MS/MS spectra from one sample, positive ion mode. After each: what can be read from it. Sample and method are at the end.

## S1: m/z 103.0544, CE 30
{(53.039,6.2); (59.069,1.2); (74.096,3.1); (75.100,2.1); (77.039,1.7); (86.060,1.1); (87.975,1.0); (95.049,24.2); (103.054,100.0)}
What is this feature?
Ion formula C8H7+; adduct and structure open. RT = 248 s

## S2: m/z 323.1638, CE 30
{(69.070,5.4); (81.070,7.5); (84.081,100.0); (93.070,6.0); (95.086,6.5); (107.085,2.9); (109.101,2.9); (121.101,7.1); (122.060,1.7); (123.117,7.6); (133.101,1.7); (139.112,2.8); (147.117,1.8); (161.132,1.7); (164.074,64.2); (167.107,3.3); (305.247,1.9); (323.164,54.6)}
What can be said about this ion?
Low-mass fragments fit 123.117 C9H15+, 121.101 C9H13+, 95.086 C7H11+, 93.070 C7H9+, 84.081 C5H10N+, 81.070 C6H9+, 69.070 C5H9+. Tentative formulas, best first: C13H27N2O5S+ 0.48. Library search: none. RT = 248 s

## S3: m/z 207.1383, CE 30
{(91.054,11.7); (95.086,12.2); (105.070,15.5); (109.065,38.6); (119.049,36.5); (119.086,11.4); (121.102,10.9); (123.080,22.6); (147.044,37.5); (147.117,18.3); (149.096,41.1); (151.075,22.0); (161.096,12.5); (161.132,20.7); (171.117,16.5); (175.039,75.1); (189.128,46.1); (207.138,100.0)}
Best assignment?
Ion formula C13H19O2+; adduct and structure open. (p = 0.98). RT = 249 s.
Structure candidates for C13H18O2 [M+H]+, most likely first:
0.08 3,5,5-trimethyl-4-[(E)-3-oxobut-1-enyl]cyclohex-2-en-1-one, CC(=O)C=CC1C(C)=CC(=O)CC1(C)C
0.03 4-Oxo-b-ionone, CC(=O)C=CC1=C(C)C(=O)CCC1(C)C
0.89 other
Fragment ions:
207.138 C13H19O2+ (precursor)
189.128 C13H17O+ (H2O lost)
171.117 C13H15+ (2 H2O lost)
161.132 C12H17+ (CH2O2 lost)
161.096 C11H13O+ (C2H6O lost)
151.075 C9H11O2+ (C4H8 lost)
149.096 C10H13O+ (C3H6O lost)
147.117 C11H15+ (C2H4O2 lost)
123.080 C8H11O+ (C5H8O lost)
121.102 C9H13+ (C4H6O2 lost)
119.086 C9H11+ (C4H8O2 lost)
119.049 C8H7O+ (C5H12O lost)
109.065 C7H9O+ (C6H10O lost)
105.070 C8H9+
95.086 C7H11+
91.054 C7H7+

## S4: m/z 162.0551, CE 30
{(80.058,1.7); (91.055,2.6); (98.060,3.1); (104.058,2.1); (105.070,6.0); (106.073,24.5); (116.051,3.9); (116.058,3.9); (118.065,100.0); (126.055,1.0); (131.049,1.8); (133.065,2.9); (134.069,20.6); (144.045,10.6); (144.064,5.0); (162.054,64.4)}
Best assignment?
Likely formula C9H7NO2 ([M+H]+, ion C9H8NO2+). This scan alone may not settle the call. (p = 0.93). RT = 250 s.
Fragment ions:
162.054 C9H8NO2+ (precursor)
144.045 C9H6NO+ (H2O lost)
118.065 C8H8N+ (CO2 lost)

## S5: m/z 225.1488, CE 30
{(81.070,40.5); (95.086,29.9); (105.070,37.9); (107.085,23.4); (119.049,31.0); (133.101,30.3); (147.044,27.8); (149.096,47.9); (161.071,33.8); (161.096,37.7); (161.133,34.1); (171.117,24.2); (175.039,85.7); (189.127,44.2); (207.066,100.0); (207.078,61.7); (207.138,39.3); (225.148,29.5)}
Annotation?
Likely formula C13H20O3 ([M+H]+, ion C13H21O3+). (p = 0.80). RT = 252 s.
Fragment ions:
225.148 C13H21O3+ (precursor)
207.138 C13H19O2+ (H2O lost)
189.127 C13H17O+ (2 H2O lost)
171.117 C13H15+ (3 H2O lost)
161.133 C12H17+ (CH2O2 + H2O lost)
161.096 C11H13O+ (C2H8O2 lost)
149.096 C10H13O+ (C3H8O2 lost)
133.101 C10H13+ (C3H8O3 lost)
119.049 C8H7O+
107.085 C8H11+
105.070 C8H9+
95.086 C7H11+
81.070 C6H9+

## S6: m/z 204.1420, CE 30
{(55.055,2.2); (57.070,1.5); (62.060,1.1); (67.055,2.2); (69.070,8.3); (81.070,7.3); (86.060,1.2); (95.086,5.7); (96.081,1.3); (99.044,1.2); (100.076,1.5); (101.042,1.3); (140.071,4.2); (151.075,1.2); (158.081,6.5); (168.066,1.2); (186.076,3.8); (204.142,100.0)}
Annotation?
Likely formula C10H21NOS ([M+H]+, ion C10H22NOS+). (p = 0.82). RT = 254 s.
Fragment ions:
204.142 C10H22NOS+ (precursor)
101.042 C5H9S+
100.076 C5H10NO+
96.081 C6H10N+
95.086 C7H11+
86.060 C4H8NO+
81.070 C6H9+
69.070 C5H9+
67.055 C5H7+
62.060 C2H8NO+
57.070 C4H9+
55.055 C4H7+

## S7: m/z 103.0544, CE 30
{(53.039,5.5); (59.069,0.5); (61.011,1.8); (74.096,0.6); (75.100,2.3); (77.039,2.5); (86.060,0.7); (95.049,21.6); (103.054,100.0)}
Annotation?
Ion formula C8H7+; adduct and structure open. RT = 254 s

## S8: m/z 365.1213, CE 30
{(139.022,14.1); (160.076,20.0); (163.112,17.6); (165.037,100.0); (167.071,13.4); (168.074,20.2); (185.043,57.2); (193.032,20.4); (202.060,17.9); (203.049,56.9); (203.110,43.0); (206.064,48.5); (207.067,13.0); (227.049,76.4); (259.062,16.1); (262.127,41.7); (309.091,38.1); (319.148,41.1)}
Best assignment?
Low-mass fragments fit 167.071 C9H11O3+, 163.112 C11H15O+. No formula scored well. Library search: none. RT = 255 s

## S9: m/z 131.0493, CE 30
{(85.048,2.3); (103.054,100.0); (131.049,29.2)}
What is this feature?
[M+H-H2O]+ of C9H8O2, probably Cinnamic acid, O=C(O)C=Cc1ccccc1. (p = 0.73). RT = 256 s.
Structure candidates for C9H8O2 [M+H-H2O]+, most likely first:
0.73 Cinnamic acid, O=C(O)C=Cc1ccccc1
0.27 other
Fragment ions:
131.049 C9H7O+ (precursor)
103.054 C8H7+ (CO lost)

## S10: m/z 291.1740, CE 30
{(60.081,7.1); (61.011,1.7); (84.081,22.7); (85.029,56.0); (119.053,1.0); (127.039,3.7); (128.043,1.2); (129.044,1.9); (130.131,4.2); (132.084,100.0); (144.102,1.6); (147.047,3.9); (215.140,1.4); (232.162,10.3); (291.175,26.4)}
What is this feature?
Likely formula C13H26N2O3S ([M+H]+, ion C13H27N2O3S+). Likely class: Carboxylic acids and derivatives. This scan alone may not settle the call. (p = 0.93). RT = 260 s.
Fragment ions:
291.175 C13H27N2O3S+ (precursor)
132.084 C6H14NS+
85.029 C4H5O2+
84.081 C5H10N+
60.081 C3H10N+

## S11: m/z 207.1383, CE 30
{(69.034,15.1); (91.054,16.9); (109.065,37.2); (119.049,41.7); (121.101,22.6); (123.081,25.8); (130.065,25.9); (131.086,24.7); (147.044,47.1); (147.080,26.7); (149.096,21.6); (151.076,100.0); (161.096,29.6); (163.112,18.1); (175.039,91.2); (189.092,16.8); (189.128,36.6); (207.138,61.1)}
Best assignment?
Likely formula C13H18O2 ([M+H]+, ion C13H19O2+). (p = 0.75). RT = 260 s.
Structure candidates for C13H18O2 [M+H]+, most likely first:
0.08 CC1=CCC2(O1)C(C)=CC(=O)CC2(C)C
0.08 3,5,5-trimethyl-4-[(E)-3-oxobut-1-enyl]cyclohex-2-en-1-one, CC(=O)C=CC1C(C)=CC(=O)CC1(C)C
0.04 CC1=CC2=CCC(C)(C)C2(O)CC(=O)C1
0.80 other
Fragment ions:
207.138 C13H19O2+ (precursor)
189.128 C13H17O+ (H2O lost)
163.112 C11H15O+ (C2H4O lost)
161.096 C11H13O+ (C2H6O lost)
151.076 C9H11O2+ (C4H8 lost)
149.096 C10H13O+ (C3H6O lost)
147.080 C10H11O+ (C3H8O lost)
131.086 C10H11+ (C3H8O2 lost)
123.081 C8H11O+ (C5H8O lost)
121.101 C9H13+ (C4H6O2 lost)
119.049 C8H7O+ (C5H12O lost)
109.065 C7H9O+ (C6H10O lost)
91.054 C7H7+
69.034 C4H5O+

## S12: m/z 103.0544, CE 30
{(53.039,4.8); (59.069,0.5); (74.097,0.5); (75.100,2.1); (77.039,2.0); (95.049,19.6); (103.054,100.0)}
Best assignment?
Ion formula C8H7+; adduct and structure open. RT = 262 s

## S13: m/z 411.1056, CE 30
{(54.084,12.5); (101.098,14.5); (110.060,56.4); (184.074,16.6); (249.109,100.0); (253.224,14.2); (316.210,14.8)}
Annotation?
Tentative composition C20H20NaO8+. This scan alone may not settle the call. RT = 264 s

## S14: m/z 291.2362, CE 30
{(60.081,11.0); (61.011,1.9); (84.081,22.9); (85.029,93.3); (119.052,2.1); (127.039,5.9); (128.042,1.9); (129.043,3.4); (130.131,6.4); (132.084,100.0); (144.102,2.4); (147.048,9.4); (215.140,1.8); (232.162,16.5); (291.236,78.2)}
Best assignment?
Neutral losses: C3H9N to 232.162. Low-mass fragments fit 85.029 C4H5O2+, 84.081 C5H10N+, 60.081 C3H10N+. No formula scored well. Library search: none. RT = 264 s

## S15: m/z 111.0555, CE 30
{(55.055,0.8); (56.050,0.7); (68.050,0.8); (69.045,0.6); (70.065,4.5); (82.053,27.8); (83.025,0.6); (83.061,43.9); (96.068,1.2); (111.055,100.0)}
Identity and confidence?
[M+H]+ of C5H6N2O, probably Imidazole-4-acetaldehyde, O=CCc1c[nH]cn1. Likely class: Azoles. (p = 0.74). RT = 264 s.
Structure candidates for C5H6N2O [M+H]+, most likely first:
0.74 Imidazole-4-acetaldehyde, O=CCc1c[nH]cn1
0.26 other
Fragment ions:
111.055 C5H7N2O+ (precursor)
83.061 C4H7N2+ (CO lost)

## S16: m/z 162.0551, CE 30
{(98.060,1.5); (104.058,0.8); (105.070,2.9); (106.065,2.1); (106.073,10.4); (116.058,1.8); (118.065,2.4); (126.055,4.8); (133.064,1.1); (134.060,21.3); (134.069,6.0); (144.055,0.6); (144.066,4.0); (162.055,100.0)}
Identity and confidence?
Ion formula C9H8NO2+; adduct and structure open. RT = 265 s

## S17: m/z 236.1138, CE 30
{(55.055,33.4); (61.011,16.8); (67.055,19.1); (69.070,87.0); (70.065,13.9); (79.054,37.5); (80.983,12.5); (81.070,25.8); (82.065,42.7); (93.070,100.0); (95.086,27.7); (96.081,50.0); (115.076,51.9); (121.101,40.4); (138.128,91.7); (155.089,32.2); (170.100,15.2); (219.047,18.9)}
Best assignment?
Low-mass fragments fit 115.076 C6H11O2+, 96.081 C6H10N+, 82.065 C5H8N+, 70.065 C4H8N+, 69.070 C5H9+, 67.055 C5H7+, 55.055 C4H7+. No formula scored well. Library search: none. RT = 265 s

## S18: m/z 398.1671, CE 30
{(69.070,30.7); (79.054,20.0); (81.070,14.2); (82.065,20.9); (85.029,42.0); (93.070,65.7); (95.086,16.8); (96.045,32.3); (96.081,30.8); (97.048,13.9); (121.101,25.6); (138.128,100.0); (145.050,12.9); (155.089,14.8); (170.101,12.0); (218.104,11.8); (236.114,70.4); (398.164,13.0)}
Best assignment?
Tentatively 8-methylthiooctylglucosinolate, CSCCCCCCCCC(=NO)SC1OC(CO)C(O)C(O)C1O or a related isomer (C16H31NO6S2, [M+H]+). Likely class: Organooxygen compounds. (p = 0.63). RT = 266 s.
Structure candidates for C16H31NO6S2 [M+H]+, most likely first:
0.32 8-methylthiooctylglucosinolate, CSCCCCCCCCC(=NO)SC1OC(CO)C(O)C(O)C1O
0.68 other
Fragment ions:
398.164 C16H32NO6S2+ (precursor)
236.114 C10H22NOS2+
218.104 C10H20NS2+
170.101 C9H16NS+
155.089 C9H15S+
145.050 C6H9O4+
138.128 C9H16N+
121.101 C9H13+
96.081 C6H10N+
96.045 C5H6NO+
95.086 C7H11+
93.070 C7H9+
85.029 C4H5O2+
82.065 C5H8N+
81.070 C6H9+
79.054 C6H7+
69.070 C5H9+

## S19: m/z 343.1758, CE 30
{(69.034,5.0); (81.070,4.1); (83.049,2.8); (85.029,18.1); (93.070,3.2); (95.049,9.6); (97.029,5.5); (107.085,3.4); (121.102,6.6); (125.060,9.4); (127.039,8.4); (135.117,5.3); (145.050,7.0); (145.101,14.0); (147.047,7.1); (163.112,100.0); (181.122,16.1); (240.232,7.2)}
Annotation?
Likely formula C17H26O7 ([M+H]+, ion C17H27O7+). (p = 0.74). RT = 268 s.
Structure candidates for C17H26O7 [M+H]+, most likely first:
0.13 Jasmolone glucoside, CCC=CCC1=C(C)C(OC2OC(CO)C(O)C(O)C2O)CC1=O
0.87 other
Fragment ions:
181.122 C11H17O2+
163.112 C11H15O+
145.101 C11H13+
145.050 C6H9O4+
135.117 C10H15+
127.039 C6H7O3+
125.060 C7H9O2+
121.102 C9H13+
97.029 C5H5O2+
95.049 C6H7O+
85.029 C4H5O2+
81.070 C6H9+
69.034 C4H5O+

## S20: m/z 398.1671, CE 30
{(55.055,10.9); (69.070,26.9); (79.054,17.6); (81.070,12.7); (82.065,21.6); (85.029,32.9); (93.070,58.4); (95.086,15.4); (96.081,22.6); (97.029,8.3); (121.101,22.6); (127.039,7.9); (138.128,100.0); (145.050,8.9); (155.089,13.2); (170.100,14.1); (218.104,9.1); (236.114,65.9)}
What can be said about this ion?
Tentatively 8-methylthiooctylglucosinolate, CSCCCCCCCCC(=NO)SC1OC(CO)C(O)C(O)C1O or a related isomer (C16H31NO6S2, [M+H]+). Likely class: Organooxygen compounds. (p = 0.63). RT = 270 s.
Structure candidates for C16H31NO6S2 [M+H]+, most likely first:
0.32 8-methylthiooctylglucosinolate, CSCCCCCCCCC(=NO)SC1OC(CO)C(O)C(O)C1O
0.68 other
Fragment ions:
236.114 C10H22NOS2+
218.104 C10H20NS2+
170.100 C9H16NS+
155.089 C9H15S+
145.050 C6H9O4+
138.128 C9H16N+
127.039 C6H7O3+
121.101 C9H13+
97.029 C5H5O2+
96.081 C6H10N+
95.086 C7H11+
93.070 C7H9+
85.029 C4H5O2+
82.065 C5H8N+
81.070 C6H9+
79.054 C6H7+
69.070 C5H9+
55.055 C4H7+

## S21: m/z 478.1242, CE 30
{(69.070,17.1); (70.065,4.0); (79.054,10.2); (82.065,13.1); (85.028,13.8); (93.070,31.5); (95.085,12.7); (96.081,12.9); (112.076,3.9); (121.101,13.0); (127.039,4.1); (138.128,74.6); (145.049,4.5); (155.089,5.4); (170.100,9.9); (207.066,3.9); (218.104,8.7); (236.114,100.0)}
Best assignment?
Tentatively (Methylsulfanyl)octyl glucosinolate, CSCCCCCCCCC(=NOS(=O)(=O)O)SC1OC(CO)C(O)C(O)C1O (C16H31NO9S3, [M+H]+). Likely class: Organooxygen compounds. (p = 0.53). RT = 272 s.
Structure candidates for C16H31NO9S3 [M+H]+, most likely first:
0.53 (Methylsulfanyl)octyl glucosinolate, CSCCCCCCCCC(=NOS(=O)(=O)O)SC1OC(CO)C(O)C(O)C1O
0.47 other
Fragment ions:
170.100 C9H16NS+
155.089 C9H15S+
145.049 C6H9O4+
138.128 C9H16N+
127.039 C6H7O3+
121.101 C9H13+
96.081 C6H10N+
95.085 C7H11+
93.070 C7H9+
85.028 C4H5O2+
82.065 C5H8N+
79.054 C6H7+
69.070 C5H9+

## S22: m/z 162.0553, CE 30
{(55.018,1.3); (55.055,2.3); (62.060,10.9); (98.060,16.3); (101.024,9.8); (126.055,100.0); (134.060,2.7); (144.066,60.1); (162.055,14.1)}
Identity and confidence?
Ion formula C9H8NO2+; adduct and structure open. The spectrum may be mixed. RT = 272 s

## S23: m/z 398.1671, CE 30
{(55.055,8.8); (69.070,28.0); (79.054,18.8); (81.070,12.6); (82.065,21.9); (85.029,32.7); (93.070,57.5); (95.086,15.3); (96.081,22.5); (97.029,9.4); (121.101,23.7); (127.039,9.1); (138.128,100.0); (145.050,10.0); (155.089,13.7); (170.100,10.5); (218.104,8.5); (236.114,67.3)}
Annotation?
Tentatively 8-methylthiooctylglucosinolate, CSCCCCCCCCC(=NO)SC1OC(CO)C(O)C(O)C1O or a related isomer (C16H31NO6S2, [M+H]+). Likely class: Organooxygen compounds. (p = 0.63). RT = 273 s.
Structure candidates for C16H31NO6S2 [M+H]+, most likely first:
0.32 8-methylthiooctylglucosinolate, CSCCCCCCCCC(=NO)SC1OC(CO)C(O)C(O)C1O
0.68 other
Fragment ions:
236.114 C10H22NOS2+
218.104 C10H20NS2+
170.100 C9H16NS+
155.089 C9H15S+
145.050 C6H9O4+
138.128 C9H16N+
127.039 C6H7O3+
121.101 C9H13+
97.029 C5H5O2+
96.081 C6H10N+
95.086 C7H11+
93.070 C7H9+
85.029 C4H5O2+
82.065 C5H8N+
81.070 C6H9+
79.054 C6H7+
69.070 C5H9+
55.055 C4H7+

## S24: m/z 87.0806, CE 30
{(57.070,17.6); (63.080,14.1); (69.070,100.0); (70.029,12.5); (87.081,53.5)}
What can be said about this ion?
Likely formula C5H10O ([M+H]+, ion C5H11O+). (p = 0.85). RT = 274 s.
Structure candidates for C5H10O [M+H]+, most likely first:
0.09 Isoprenol, C=C(C)CCO
0.07 Pentanal, CCCCC=O
0.05 2-methylbutanal, CCC(C)C=O
0.79 other
Fragment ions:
87.081 C5H11O+ (precursor)
69.070 C5H9+ (H2O lost)
57.070 C4H9+ (CH2O lost)

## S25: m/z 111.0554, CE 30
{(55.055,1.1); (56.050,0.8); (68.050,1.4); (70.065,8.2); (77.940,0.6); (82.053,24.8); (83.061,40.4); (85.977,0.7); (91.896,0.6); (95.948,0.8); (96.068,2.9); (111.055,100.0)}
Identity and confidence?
[M+H]+ of C5H6N2O, probably Imidazole-4-acetaldehyde, O=CCc1c[nH]cn1. Likely class: Azoles. (p = 0.73). RT = 274 s.
Structure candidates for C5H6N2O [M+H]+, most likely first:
0.73 Imidazole-4-acetaldehyde, O=CCc1c[nH]cn1
0.27 other
Fragment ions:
111.055 C5H7N2O+ (precursor)
83.061 C4H7N2+ (CO lost)

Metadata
Organism or sample type: Arabidopsis thaliana
Instrument: Thermo Q Exactive HF hybrid Orbitrap
Method: HILIC amide, positive mode
Material: plant tissue
Title: Arabidopsis Nit1 knockout metabolomics
